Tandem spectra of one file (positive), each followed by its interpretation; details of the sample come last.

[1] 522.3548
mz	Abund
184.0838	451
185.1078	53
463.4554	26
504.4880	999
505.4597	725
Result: Tentative composition C26H53NO7P+. A better scan would help confirm this. Some main peaks are unassigned, so the spectrum may be mixed. Elutes at 93.7 min. Collision energy 35.

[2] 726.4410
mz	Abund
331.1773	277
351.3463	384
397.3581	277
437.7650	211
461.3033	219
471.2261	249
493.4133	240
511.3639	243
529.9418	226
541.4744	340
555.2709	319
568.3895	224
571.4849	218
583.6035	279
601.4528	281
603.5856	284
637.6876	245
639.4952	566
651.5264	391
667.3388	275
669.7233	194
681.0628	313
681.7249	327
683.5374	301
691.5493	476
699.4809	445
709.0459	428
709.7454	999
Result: Tentative composition C38H64NO12+. This ion alone may not settle the call. Some main peaks are unassigned, so the spectrum may be mixed. Elutes at 90.8 min. Collision energy 35.

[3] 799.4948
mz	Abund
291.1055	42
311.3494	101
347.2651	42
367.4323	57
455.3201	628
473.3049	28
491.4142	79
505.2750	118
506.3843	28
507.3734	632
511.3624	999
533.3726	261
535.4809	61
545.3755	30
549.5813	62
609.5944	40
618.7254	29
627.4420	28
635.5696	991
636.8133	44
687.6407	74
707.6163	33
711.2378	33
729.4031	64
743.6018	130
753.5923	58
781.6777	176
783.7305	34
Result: Tentatively Oligomycin D, CCC1C=CC=CCC(C)C(O)C(C)(O)C(=O)C(C)C(O)C(C)C(=O)C(C)C(O)C(C)C=CC(=O)OC2CC3(CCC(C)C(CC(C)O)O3)OC(CC1)C2C (C44H72O11, [M+Na]+). Elutes at 92.5 min. Collision energy 35.

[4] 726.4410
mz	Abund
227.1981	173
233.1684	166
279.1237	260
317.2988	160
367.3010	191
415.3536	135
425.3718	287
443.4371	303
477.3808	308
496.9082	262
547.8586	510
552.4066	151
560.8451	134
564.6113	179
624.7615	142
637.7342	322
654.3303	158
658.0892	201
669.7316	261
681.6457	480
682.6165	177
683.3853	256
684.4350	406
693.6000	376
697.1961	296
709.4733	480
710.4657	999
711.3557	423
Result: Tentative composition C38H64NO12+. This ion alone may not settle the call. Some main peaks are unassigned, so the spectrum may be mixed. Elutes at 90.8 min. Collision energy 35.

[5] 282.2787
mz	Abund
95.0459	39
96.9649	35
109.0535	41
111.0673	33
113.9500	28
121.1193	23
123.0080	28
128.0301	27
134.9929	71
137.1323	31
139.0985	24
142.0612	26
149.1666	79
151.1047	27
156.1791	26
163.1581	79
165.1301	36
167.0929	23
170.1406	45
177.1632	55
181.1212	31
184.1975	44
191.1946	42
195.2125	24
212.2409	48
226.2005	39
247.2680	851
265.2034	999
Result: Tentative composition C18H36NO+. Some main peaks are unassigned, so the spectrum may be mixed. Elutes at 91.0 min. Collision energy 35.

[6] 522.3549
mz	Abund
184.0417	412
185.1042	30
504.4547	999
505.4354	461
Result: Tentative composition C26H53NO7P+. A better scan would help confirm this. Some main peaks are unassigned, so the spectrum may be mixed. Elutes at 93.7 min. Collision energy 35.

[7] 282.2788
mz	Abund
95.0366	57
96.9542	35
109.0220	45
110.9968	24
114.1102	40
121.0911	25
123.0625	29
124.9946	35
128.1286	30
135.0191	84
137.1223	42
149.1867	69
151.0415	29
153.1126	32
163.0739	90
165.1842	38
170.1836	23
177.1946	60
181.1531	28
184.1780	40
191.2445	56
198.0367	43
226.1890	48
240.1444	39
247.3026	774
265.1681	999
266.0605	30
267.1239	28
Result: Tentative composition C18H36NO+. Some main peaks are unassigned, so the spectrum may be mixed. Elutes at 91.7 min. Collision energy 35.

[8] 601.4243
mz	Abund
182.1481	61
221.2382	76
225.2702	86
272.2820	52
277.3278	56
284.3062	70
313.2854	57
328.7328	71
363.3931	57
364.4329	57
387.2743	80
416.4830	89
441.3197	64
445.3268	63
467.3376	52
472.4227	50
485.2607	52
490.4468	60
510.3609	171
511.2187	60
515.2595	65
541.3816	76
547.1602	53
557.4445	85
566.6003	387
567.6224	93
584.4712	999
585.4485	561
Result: Tentative composition C40H57O4+. A better scan would help confirm this. Some main peaks are unassigned, so the spectrum may be mixed. Elutes at 91.7 min. Collision energy 35.

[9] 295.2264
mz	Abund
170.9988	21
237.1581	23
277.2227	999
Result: Tentative composition C18H31O3+. Some main peaks are unassigned, so the spectrum may be mixed. Elutes at 91.9 min. Collision energy 35.

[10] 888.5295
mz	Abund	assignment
335.2410	80
511.3026	149
529.4690	891
547.7350	59
621.4172	95
631.1619	66
633.5599	62
655.5545	122
663.8283	59
673.4377	999	C32H65O14+
691.3939	253
697.3828	69
703.9678	54
723.8978	63
729.0240	86
731.3130	93
747.3990	64
753.7679	71
757.5266	63
807.1640	66
816.7911	128
836.5424	72
851.9973	105
853.0355	178
853.9177	106
854.7055	72
870.8856	239
871.7751	111
Result: Tentative composition C45H78NO16+. (p = 0.54). Elutes at 91.6 min. Collision energy 35.

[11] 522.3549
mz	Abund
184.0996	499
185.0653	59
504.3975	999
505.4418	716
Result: Tentative composition C26H53NO7P+. A better scan would help confirm this. Some main peaks are unassigned, so the spectrum may be mixed. Elutes at 93.1 min. Collision energy 35.

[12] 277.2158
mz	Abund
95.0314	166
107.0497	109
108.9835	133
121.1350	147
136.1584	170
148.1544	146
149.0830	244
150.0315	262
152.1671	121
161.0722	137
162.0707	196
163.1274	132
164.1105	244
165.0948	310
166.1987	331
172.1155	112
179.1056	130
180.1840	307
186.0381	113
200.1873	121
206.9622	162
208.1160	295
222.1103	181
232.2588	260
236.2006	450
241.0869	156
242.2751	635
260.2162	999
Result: Low-mass fragments fit 107.0497 C7H7O+. No formula scored well. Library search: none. Elutes at 91.2 min. Collision energy 35.

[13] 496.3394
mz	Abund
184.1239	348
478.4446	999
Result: Tentative composition C24H51NO7P+. A better scan would help confirm this. Some main peaks are unassigned, so the spectrum may be mixed. Elutes at 90.9 min. Collision energy 35.

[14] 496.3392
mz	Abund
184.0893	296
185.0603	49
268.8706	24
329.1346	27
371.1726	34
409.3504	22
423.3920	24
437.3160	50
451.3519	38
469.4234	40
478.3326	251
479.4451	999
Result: Tentative composition C24H51NO7P+. A better scan would help confirm this. Some main peaks are unassigned, so the spectrum may be mixed. Elutes at 91.2 min. Collision energy 35.

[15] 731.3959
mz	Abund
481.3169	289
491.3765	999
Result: Tentative composition C38H60NaO12+. A better scan would help confirm this. Elutes at 90.7 min. Collision energy 35.

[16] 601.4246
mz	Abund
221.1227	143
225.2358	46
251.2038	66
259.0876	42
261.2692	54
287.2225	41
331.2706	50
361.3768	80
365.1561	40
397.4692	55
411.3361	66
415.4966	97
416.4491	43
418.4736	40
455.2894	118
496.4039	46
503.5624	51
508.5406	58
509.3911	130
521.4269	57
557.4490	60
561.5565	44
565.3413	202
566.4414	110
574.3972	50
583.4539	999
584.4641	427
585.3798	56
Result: Tentative composition C40H57O4+. Some main peaks are unassigned, so the spectrum may be mixed. Elutes at 91.5 min. Collision energy 35.

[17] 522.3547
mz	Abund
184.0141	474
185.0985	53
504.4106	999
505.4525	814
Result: Tentative composition C26H53NO7P+. A better scan would help confirm this. Some main peaks are unassigned, so the spectrum may be mixed. Elutes at 93.1 min. Collision energy 35.

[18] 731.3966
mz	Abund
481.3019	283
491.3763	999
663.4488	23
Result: Tentative composition C38H60NaO12+. A better scan would help confirm this. Elutes at 90.7 min. Collision energy 35.

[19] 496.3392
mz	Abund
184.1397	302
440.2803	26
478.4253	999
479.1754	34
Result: Tentative composition C24H51NO7P+. Some main peaks are unassigned, so the spectrum may be mixed. Elutes at 92.5 min. Collision energy 35.

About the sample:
Listed for the study as a whole: Petroselinum crispum, blank sample
Mass spectrometer: LTQ-FT (Thermo Fisher Scientific)
Sample: organism: Petroselinum crispum; tissue: shoot; treatment: cultivation shelf grown; cultivar: Paramount
Dataset: LC-MS analysis of parsley
